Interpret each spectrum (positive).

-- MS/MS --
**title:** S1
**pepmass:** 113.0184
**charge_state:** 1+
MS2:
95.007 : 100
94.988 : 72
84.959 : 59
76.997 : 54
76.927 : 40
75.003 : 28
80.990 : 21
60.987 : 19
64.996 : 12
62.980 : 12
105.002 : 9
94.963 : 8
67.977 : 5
Losses from the precursor: H2O to 95.007, 2 H2O to 76.997. Eluted at 19.8 min.

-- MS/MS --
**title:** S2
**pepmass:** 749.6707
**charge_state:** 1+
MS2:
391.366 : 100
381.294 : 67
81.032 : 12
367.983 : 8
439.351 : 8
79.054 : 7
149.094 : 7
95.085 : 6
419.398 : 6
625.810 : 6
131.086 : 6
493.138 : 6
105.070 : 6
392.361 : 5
Unassigned. Eluted at 17.9 min.

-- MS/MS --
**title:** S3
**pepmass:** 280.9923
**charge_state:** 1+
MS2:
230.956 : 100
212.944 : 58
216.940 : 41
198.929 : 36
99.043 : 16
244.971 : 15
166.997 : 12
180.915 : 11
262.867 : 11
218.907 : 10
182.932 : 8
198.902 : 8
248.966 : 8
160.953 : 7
Likely inorganic or metal-containing ion. Eluted at 20.2 min.

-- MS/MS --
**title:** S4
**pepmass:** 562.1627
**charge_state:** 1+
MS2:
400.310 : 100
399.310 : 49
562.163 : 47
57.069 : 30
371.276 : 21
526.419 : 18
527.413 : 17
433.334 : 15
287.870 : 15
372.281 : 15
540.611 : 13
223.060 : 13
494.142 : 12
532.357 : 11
Unknown. Eluted at 17.4 min.

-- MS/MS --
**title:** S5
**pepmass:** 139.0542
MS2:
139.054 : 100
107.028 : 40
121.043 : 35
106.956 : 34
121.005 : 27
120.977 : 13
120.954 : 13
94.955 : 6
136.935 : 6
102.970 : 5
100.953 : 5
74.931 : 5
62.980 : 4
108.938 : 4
Losses from the precursor: H2O to 121.043, CH4O to 107.028. Eluted at 18.8 min.

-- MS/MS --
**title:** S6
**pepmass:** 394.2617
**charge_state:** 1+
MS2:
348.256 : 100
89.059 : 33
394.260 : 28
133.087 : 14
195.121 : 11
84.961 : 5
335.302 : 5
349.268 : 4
Likely formula C19H39NO5S ([M+H]+, ion C19H40NO5S+). Eluted at 18.0 min.
Annotated peaks: 348.256 C18H38NO3S+; 394.260 precursor

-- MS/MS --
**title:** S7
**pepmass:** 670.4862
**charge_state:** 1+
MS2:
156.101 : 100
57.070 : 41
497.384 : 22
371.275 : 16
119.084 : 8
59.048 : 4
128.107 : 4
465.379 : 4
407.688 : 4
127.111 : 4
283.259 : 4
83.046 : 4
Candidate ion formulas, none certain: C35H69NNaO9+, score 0.09. Eluted at 17.4 min.

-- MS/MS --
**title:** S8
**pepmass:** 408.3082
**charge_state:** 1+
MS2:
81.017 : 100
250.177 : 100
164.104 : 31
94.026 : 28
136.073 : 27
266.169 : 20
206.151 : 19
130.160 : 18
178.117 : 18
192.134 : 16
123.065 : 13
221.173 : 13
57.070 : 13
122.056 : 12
Not annotated. Eluted at 17.6 min.

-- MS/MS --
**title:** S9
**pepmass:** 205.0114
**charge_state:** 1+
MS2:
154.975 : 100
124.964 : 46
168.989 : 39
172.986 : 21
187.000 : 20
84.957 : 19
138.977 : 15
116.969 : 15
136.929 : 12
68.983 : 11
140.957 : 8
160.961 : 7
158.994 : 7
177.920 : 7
Likely inorganic or metal-containing ion. Eluted at 19.7 min.

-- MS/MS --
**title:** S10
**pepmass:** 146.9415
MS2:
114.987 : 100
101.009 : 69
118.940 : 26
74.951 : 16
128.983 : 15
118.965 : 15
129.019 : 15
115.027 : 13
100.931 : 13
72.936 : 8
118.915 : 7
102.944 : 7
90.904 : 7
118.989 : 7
Likely inorganic or metal-containing ion. Eluted at 21.0 min.

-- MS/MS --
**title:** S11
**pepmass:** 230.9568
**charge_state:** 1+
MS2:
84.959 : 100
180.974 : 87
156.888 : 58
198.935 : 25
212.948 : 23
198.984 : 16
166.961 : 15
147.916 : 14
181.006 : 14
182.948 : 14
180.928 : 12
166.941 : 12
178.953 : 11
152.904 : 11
Losses from the precursor: H2O to 212.948, CH2O2 + H2O to 166.941. Eluted at 18.7 min.

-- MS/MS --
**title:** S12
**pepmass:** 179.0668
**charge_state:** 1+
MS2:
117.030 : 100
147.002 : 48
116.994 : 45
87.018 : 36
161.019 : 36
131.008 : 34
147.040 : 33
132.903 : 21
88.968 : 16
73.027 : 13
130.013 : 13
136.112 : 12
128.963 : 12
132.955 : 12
Losses from the precursor: CH4O to 147.040. Eluted at 18.4 min.

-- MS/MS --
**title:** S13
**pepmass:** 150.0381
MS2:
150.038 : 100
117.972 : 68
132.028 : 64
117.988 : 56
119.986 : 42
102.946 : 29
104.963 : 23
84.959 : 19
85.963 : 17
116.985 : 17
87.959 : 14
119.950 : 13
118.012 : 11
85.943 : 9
Losses from the precursor: H2O to 132.028, CH4O to 118.012. Eluted at 18.8 min.

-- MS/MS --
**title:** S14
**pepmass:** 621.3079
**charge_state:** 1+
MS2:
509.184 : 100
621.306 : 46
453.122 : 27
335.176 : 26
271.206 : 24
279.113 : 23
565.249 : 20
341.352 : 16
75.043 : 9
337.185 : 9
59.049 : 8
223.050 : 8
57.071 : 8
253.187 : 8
Likely formula C33H50O7P2 ([M+H]+, ion C33H51O7P2+). Eluted at 17.6 min.
Possible structures for C33H50O7P2 [M+H]+ (probability): 0.30 CC(C)(C)c1ccc(OP2OCC3(CO2)COP(=O)(Oc2ccc(C(C)(C)C)cc2C(C)(C)C)OC3)c(C(C)(C)C)c1; 0.04 CC(C)(C)c1ccc(OP2(=O)OCC3(CO2)COP(=O)(c2ccc(C(C)(C)C)cc2C(C)(C)C)OC3)c(C(C)(C)C)c1 (in silico); 0.66 not listed
Annotated peaks: 57.071 C4H9+; 59.049 C3H7O+; 75.043 C3H7O2+; 271.206 C19H27O+; 453.122 C21H27O7P2+; 509.184 C25H35O7P2+; 565.249 C29H43O7P2+; 621.306 precursor

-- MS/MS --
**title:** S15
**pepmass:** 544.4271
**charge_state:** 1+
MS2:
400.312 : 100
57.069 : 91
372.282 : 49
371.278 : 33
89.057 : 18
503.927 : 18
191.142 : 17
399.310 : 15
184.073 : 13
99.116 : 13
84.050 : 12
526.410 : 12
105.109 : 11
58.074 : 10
Not annotated. Eluted at 17.4 min.

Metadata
Organism: Mus musculus
Mass spectrometer: 6545 Q-TOF LC/MS
Study design: Bronchoalveolar lavage fluid from mice with or without induced acute respiratory distress syndrome (ARDS) was profiled by untargeted LC-MS/MS. ARDS mice received sham, LPS, or engineered extracellular vesicles (IL4 or IL10) treatments, compared with healthy controls.
Health: ARDS
Material: bronchoalveolar lavage fluid
Latitude and longitude as deposited: 40.00 N, 83.02 W
Treatment: ARDS, engineered EVs (IL10)
Extract: chloroform-methanol-water (1:3:1)
Dataset: Untargeted metabolomics of mice BALF (treatment of ARDS with EVs) (POS mode 1E4 1E3)
Keywords: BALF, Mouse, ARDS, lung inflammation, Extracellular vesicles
